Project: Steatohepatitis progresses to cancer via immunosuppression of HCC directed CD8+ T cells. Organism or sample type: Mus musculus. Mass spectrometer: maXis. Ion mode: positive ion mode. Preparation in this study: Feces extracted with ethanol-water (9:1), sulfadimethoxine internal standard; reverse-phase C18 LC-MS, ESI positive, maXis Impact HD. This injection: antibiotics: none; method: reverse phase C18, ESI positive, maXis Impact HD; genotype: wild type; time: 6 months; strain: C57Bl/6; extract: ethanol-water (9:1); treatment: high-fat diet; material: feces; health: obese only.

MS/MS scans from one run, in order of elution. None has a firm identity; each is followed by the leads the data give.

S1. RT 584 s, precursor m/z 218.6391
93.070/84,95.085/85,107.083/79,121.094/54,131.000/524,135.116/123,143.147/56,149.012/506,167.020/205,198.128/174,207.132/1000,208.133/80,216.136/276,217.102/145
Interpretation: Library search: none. Formula: undetermined.

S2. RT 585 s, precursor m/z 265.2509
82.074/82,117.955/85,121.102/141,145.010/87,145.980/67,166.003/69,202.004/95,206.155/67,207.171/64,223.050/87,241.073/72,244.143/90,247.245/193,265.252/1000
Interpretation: Ion formula C18H33O+; adduct and structure open. A better scan would help confirm this.

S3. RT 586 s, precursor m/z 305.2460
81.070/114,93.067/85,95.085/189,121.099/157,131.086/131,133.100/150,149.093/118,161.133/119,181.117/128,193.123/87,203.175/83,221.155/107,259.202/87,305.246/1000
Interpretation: Ion formula C20H33O2+; adduct and structure open.

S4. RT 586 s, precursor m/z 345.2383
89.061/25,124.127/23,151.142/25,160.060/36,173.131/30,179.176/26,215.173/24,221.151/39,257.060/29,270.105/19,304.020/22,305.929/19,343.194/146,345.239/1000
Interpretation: Tentative composition C22H33O3+. A better scan would help confirm this.

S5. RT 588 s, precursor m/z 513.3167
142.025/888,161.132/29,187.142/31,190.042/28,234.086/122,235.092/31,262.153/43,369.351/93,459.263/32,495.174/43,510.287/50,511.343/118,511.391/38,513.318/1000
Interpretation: C29H46NaO6+; most likely C29H46O6 as [M+Na]+. No structure assigned. A better scan would help confirm this. (p = 0.71)

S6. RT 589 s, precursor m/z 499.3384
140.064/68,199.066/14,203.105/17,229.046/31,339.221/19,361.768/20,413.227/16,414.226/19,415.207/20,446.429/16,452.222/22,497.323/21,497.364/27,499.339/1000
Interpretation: Tentative composition C24H52O8P+. A better scan would help confirm this.

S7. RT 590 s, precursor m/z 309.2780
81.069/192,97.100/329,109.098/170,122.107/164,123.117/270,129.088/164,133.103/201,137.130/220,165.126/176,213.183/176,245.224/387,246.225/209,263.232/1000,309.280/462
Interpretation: Ion formula C20H37O2+; adduct and structure open. Some main peaks are unassigned, so the spectrum may be mixed.

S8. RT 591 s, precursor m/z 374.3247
81.070/125 = C6H9+,109.102/122 = C8H13+,135.115/177 = C10H15+,223.047/121,247.239/235 = C18H31+ (C3H13NO4 lost),265.251/1000 = C18H33O+ (C3H11NO3 lost),266.252/128,321.209/199,339.222/526,339.290/526 = C21H39O3+ (H2O + NH3 lost),340.226/158,357.229/207,357.297/592 = C21H41O4+ (NH3 lost),358.298/150
Interpretation: Likely the lipid MG 18:1 (C21H40O4, [M+NH4]+). (p = 0.90)

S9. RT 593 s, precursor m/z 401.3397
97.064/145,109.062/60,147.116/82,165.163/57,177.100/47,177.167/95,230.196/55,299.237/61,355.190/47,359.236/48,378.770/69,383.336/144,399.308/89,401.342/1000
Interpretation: Tentative composition C27H45O2+.

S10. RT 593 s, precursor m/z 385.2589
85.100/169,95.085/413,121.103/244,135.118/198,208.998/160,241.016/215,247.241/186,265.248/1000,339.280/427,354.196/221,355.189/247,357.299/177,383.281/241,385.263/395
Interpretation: Tentative composition C21H37O6+. The call may need more than this one scan. Some main peaks are unassigned, so the spectrum may be mixed.

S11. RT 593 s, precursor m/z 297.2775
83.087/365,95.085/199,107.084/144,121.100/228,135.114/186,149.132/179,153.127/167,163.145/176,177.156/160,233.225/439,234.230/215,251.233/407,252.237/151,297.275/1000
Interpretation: Likely the lipid FA 17:1 ethyl ester (C19H36O2, [M+H]+).

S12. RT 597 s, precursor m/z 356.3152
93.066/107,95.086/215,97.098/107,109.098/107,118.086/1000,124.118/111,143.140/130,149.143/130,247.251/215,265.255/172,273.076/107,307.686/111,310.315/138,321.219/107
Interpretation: [M+H]+ of C21H41NO3; a weak lead is N-Palmitoyl valine, CCCCCCCCCCCCCCCC(=O)NC(C(=O)O)C(C)C or something close to it.

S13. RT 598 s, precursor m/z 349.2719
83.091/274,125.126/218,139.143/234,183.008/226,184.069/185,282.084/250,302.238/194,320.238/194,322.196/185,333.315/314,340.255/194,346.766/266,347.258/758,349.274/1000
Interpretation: Tentative composition C22H37O3+. A better scan would help confirm this. Some main peaks are unassigned, so the spectrum may be mixed.

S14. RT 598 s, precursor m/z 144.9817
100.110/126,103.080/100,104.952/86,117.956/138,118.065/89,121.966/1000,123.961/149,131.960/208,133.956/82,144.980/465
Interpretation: Reads as inorganic or metal-containing ion. (p = 0.80)

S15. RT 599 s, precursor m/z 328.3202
83.086/29 = C6H11+,85.101/31 = C6H13+,100.115/15,109.105/23,137.133/36 = C10H17+ (C10H25NO2 lost),221.153/20,234.892/16,235.897/33,247.903/16,263.240/21,309.305/18,310.310/110 = C20H40NO+ (H2O lost),311.293/93 = C20H39O2+ (NH3 lost),328.319/1000 = C20H42NO2+ precursor
Interpretation: [M+H]+ of C20H41NO2; a weak lead is NAE 18:0, CCCCCCCCCCCCCCCCCC(=O)NCCO or something close to it. (p = 0.68).
Chance of each structure for C20H41NO2 [M+H]+: 0.35 NAE 18:0, CCCCCCCCCCCCCCCCCC(=O)NCCO; 0.65 something else

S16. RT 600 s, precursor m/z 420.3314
93.033/42 = C6H5O+,99.041/38,127.111/34,151.981/42,171.136/1000 = C10H19O2+,172.137/83,183.043/50,217.062/33,269.178/34,270.158/33,337.201/42,354.309/38,374.382/42,379.256/33
Interpretation: Tentative composition C22H46NO6+. (p = 0.59)

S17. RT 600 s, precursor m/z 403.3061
98.021/66,118.919/66,171.136/1000 = C10H19O2+,172.137/111,173.131/72 = C13H17+,269.974/66,271.049/54,309.105/58,310.842/51,321.032/74,325.170/62,378.801/109,400.341/53,401.260/76
Interpretation: [M+H]+ of C22H42O6; a weak lead is Triethylene glycol bis(2-ethylhexanoate), CCCCC(CC)C(=O)OCCOCCOCCOC(=O)C(CC)CCCC or something close to it. A better scan would help confirm this. (p = 0.59).
Chance of each structure for C22H42O6 [M+H]+: 0.40 Triethylene glycol bis(2-ethylhexanoate), CCCCC(CC)C(=O)OCCOCCOCCOC(=O)C(CC)CCCC; 0.04 CCCCC(CC)C(=O)OC(C)OCCOC(C)OC(=O)C(CC)CCCC; 0.56 something else

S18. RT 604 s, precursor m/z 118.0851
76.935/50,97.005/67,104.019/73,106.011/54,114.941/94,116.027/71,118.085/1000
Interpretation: Ion formula C5H12NO2+; adduct and structure open. A better scan would help confirm this.

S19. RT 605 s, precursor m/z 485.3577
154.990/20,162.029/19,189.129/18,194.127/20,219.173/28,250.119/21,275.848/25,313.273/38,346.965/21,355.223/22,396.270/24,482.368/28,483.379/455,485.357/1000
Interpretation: Tentative composition C31H49O4+. A better scan would help confirm this.

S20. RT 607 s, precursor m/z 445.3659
119.085/55 = C9H11+,149.092/49,149.130/57,163.109/113,165.090/372 = C10H13O2+,166.095/78,177.091/60 = C11H13O2+,191.104/124 = C12H15O2+,205.123/60,345.278/49 = C23H37O2+ (C6H12O lost),427.357/1000 = C29H47O2+ (H2O lost),428.357/239,443.315/48,445.361/76 = C29H49O3+ precursor
Interpretation: Ion formula C29H49O3+; adduct and structure open. A better scan would help confirm this. (p = 0.96)

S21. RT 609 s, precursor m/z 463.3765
149.094/41 = C10H13O+,163.113/43,165.090/529 = C10H13O2+,166.094/80,175.112/38,177.090/68 = C11H13O2+,191.104/90,204.112/43,217.114/40,231.133/58,345.278/43 = C23H37O2+ (C6H14O2 lost),427.357/1000 = C29H47O2+ (2 H2O lost),428.358/218,445.365/74 = C29H49O3+ (H2O lost)
Interpretation: [M+H]+ of C29H50O4; a weak lead is Cc1c(C)c2c(c(C)c1O)CCC(C)(CCCC(C)CCCC(C)(O)CCCC(C)(C)O)O2 or something close to it. Likely class: Prenol lipids. (p = 0.51).
Chance of each structure for C29H50O4 [M+H]+: 0.37 Cc1c(C)c2c(c(C)c1O)CCC(C)(CCCC(C)CCCC(C)(O)CCCC(C)(C)O)O2; 0.10 CC1=C(C)C(=O)C(CCC(C)(O)CCCC(C)CCCC(C)CCCC(C)(C)O)=C(C)C1=O; 0.09 Cc1c(C)c2c(c(C)c1O)CCC(C)(CCCC(C)CC(O)CC(C)CCCC(C)(C)O)O2; 0.04 Cc1c(C)c2c(c(C)c1O)CC(O)C(C)(CCCC(C)CCCC(C)CCCC(C)CO)O2 (in silico); 0.40 something else

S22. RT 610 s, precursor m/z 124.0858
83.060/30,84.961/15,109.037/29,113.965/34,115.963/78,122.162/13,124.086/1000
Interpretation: Tentative composition C6H10N3+. A better scan would help confirm this.

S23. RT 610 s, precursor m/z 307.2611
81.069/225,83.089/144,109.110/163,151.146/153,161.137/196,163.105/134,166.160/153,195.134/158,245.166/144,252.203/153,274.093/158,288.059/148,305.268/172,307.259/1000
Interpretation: Ion formula C20H35O2+; adduct and structure open. A better scan would help confirm this. Some main peaks are unassigned, so the spectrum may be mixed.

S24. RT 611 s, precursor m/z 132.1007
86.096/739 = C5H12N+ (CH2O2 lost),87.099/59,97.007/82,112.018/87,113.939/46,115.968/41,117.924/59,121.964/50,132.100/1000 = C6H14NO2+ precursor
Interpretation: C6H14NO2+; most likely C6H13NO2 as [M+H]+. No structure assigned. Likely class: Carboxylic acids and derivatives. A better scan would help confirm this. (p = 0.93).
Chance of each structure for C6H13NO2 [M+H]+: 0.47 Leucine, CC(C)CC(N)C(=O)O; 0.06 Isoleucine, CCC(C)C(N)C(=O)O; 0.47 something else

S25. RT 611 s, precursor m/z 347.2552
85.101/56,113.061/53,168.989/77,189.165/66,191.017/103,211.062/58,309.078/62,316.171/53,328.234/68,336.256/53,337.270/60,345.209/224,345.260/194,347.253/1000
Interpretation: Tentative composition C20H36NaO3+. A better scan would help confirm this.

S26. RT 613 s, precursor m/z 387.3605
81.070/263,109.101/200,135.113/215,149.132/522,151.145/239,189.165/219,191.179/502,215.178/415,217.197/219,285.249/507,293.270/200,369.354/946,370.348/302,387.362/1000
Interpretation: Tentative composition C27H47O+.

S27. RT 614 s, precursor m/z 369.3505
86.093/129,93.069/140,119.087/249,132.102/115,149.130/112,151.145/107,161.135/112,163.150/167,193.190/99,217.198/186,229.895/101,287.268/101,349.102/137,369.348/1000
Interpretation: Tentative composition C27H45+. A better scan would help confirm this.

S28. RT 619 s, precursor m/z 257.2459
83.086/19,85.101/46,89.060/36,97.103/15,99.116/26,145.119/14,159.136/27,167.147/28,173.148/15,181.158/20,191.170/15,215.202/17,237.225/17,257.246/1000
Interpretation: Ion formula C16H33O2+; adduct and structure open.

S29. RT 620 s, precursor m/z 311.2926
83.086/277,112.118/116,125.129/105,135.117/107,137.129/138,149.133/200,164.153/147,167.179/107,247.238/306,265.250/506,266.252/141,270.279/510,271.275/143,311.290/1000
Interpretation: Ion formula C20H39O2+; adduct and structure open.
